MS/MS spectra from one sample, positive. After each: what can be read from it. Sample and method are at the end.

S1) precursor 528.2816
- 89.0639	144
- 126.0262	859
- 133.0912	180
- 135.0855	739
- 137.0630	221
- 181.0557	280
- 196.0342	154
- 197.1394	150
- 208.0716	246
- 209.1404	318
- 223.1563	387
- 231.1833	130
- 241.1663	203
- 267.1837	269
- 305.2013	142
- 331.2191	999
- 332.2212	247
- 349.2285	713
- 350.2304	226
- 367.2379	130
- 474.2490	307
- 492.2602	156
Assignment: Precursor loses 2 H2O to 492.2602, 3 H2O to 474.2490. No confident formula. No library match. tR 236 s.

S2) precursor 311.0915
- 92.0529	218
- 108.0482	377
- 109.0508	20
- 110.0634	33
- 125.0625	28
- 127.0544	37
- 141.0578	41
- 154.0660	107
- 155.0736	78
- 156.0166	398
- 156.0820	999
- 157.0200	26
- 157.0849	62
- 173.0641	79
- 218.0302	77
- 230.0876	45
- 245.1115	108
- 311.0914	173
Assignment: No confident formula. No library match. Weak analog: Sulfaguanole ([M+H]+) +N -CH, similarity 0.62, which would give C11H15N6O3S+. tR 232 s.

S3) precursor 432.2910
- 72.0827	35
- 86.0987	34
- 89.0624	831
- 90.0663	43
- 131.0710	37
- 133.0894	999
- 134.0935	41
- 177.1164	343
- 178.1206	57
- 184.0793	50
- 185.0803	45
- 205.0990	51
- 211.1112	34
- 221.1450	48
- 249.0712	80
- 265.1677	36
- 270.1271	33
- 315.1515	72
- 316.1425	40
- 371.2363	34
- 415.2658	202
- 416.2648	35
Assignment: Tentative composition C24H38N3O4+. This scan alone may not settle the call. tR 179 s.
Assigned peaks: m/z 205.0990 C11H13N2O2+; m/z 185.0803 C9H13O4+

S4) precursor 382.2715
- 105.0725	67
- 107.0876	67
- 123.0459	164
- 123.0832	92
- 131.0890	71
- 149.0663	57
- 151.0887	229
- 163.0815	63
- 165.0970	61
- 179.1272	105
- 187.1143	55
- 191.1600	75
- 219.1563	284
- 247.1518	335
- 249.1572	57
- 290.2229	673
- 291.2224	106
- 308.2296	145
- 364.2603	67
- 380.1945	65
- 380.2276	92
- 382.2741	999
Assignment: Precursor loses H2O to 364.2603. Small ions: 107.0876 C8H11+. No confident formula. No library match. tR 246 s.

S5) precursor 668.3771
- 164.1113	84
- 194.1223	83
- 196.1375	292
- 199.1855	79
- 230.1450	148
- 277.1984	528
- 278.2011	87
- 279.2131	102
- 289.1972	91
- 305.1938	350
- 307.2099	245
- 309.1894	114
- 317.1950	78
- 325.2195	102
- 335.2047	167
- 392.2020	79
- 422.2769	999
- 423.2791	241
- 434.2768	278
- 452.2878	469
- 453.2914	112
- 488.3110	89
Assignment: Ranked ion formulas (unconfirmed): C31H59NO12P+, score 0.76. If right, neutral C31H58NO12P, [M+H]+. If C31H59NO12P+: assigned ions: 452.2878 C21H42NO9+, 434.2768 C21H40NO8+, 422.2769 C20H40NO8+, 392.2020 C14H35NO9P+, 317.1950 C16H29O6+, 279.2131 C21H27+, 277.1984 C21H25+. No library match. tR 182 s.

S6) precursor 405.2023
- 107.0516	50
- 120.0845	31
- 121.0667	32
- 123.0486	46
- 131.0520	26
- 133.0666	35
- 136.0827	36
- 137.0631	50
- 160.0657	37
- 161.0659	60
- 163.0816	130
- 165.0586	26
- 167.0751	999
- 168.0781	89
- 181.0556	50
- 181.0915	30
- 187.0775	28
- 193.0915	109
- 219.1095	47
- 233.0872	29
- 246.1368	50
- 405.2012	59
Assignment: Tentative composition C21H29N2O6+. Another ion of the same compound would help confirm this. tR 210 s.

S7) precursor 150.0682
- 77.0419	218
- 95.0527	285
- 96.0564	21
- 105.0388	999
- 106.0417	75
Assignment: Tentative composition C7H8N3O+. This scan alone may not settle the call. Some main peaks are unassigned, so the spectrum may be mixed. tR 223 s.

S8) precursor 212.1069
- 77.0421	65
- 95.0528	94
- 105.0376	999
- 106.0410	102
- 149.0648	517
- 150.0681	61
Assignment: Ranked ion formulas (unconfirmed): C6H18N3O3S+, score 0.47. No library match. tR 223 s.

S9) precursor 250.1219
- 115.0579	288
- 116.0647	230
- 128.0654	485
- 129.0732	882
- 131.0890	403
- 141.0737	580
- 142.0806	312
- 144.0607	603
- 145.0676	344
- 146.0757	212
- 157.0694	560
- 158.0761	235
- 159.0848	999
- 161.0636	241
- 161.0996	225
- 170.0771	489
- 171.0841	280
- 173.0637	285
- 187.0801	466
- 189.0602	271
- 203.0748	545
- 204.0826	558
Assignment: Ranked ion formulas (unconfirmed): C9H20N3O3S+, score 0.16. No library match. tR 189 s.

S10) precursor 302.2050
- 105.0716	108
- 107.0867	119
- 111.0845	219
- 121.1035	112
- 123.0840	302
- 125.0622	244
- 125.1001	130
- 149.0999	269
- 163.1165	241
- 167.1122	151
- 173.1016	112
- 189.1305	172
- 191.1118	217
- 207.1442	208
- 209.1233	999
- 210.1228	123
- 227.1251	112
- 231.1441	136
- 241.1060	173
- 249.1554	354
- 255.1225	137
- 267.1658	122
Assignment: Small ions: 121.1035 C9H13+, 107.0867 C8H11+. No confident formula. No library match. tR 216 s.

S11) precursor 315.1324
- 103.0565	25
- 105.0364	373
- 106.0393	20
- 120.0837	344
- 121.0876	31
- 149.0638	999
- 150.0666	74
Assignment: Tentative composition C16H24ClO4+. Another ion of the same compound would help confirm this. Some main peaks are unassigned, so the spectrum may be mixed. tR 192 s.

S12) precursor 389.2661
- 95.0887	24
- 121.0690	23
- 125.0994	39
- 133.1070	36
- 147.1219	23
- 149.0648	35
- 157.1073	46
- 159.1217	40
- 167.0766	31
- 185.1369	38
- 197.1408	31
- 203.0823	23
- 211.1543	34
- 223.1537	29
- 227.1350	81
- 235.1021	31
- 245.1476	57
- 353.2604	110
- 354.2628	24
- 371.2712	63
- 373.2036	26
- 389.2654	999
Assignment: Tentative composition C24H37O4+. This scan alone may not settle the call. tR 252 s.

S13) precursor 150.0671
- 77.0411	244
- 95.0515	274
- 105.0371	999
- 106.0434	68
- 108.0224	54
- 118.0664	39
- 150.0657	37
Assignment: Likely formula C7H7N3O ([M+H]+, ion C7H8N3O+). Some main peaks are unassigned, so the spectrum may be mixed. tR 196 s.

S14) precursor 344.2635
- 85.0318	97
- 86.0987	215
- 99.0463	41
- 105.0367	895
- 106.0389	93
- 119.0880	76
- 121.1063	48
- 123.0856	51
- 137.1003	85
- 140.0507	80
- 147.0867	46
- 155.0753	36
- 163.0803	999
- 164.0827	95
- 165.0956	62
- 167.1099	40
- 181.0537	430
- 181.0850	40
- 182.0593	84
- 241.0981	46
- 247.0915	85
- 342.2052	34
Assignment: Ranked ion formulas (unconfirmed): C19H38NO2S+, score 0.09. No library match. tR 196 s.

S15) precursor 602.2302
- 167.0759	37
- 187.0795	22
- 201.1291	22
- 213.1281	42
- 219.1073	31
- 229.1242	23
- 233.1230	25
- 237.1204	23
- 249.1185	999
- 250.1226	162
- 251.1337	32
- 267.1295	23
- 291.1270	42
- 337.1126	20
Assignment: Tentative composition C29H33N5NaO8+. Another ion of the same compound would help confirm this. tR 190 s.

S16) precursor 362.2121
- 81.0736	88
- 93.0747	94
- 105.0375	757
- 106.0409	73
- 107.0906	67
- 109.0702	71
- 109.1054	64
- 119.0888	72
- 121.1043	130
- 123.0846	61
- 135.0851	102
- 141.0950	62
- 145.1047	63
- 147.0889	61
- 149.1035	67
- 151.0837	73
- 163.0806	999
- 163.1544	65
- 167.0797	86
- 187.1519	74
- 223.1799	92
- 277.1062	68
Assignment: Small ions: 163.1544 C6H19N4O+. No confident formula. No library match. tR 242 s.

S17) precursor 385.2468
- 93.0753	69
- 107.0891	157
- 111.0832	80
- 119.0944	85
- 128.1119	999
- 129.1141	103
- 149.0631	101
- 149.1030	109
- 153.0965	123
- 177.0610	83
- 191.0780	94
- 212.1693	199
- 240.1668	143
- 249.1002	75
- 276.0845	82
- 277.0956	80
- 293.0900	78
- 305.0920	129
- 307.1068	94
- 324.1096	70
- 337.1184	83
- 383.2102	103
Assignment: Tentative composition C18H33N4O5+. This scan alone may not settle the call. Some main peaks are unassigned, so the spectrum may be mixed. tR 251 s.

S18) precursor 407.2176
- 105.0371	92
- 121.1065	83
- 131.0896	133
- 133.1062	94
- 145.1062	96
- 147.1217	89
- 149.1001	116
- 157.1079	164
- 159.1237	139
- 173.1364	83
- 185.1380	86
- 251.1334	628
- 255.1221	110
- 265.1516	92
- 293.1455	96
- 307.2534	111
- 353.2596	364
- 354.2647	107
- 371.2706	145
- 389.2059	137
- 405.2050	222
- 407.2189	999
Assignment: Precursor loses H2O to 389.2059. No confident formula. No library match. tR 252 s.

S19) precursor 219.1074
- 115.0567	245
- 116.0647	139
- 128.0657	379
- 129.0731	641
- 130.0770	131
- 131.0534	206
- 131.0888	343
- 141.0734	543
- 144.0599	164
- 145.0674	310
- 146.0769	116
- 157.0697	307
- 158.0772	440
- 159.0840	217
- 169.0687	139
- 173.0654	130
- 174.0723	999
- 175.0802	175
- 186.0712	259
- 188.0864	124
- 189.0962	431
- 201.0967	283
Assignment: Precursor loses H2O to 201.0967, CH2O to 189.0962, C2H6O to 173.0654. Ranked ion formulas (unconfirmed): C10H19O3S+, score 0.49. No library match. tR 189 s.

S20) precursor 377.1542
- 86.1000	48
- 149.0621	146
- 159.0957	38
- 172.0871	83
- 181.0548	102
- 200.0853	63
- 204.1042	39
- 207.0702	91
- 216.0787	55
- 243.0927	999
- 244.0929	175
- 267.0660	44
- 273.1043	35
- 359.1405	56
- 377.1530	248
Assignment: Ranked ion formulas (unconfirmed): C19H25N2O4S+, score 0.40. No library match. tR 168 s.

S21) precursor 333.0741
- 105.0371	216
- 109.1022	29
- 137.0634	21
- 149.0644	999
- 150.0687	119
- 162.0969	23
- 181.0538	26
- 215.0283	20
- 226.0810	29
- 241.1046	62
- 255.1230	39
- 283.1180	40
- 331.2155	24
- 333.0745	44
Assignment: Ranked ion formulas (unconfirmed): C12H17N2O7S+, score 0.12. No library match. tR 233 s.

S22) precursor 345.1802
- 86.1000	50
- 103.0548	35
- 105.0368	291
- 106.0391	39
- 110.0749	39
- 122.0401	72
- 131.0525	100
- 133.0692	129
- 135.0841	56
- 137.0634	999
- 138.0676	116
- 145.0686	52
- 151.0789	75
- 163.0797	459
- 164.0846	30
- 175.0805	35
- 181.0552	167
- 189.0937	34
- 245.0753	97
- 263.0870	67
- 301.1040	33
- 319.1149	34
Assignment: Tentative composition C19H25N2O4+. This scan alone may not settle the call. Some main peaks are unassigned, so the spectrum may be mixed. tR 205 s.

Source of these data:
Species: Homo sapiens
Mass spectrometer: maXis
Preparation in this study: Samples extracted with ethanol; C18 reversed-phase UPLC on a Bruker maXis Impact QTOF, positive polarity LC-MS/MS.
Clinical group: healthy late preterm infant
Method: C18 RP-UPLC maXis Impact positive mode
Material: feces
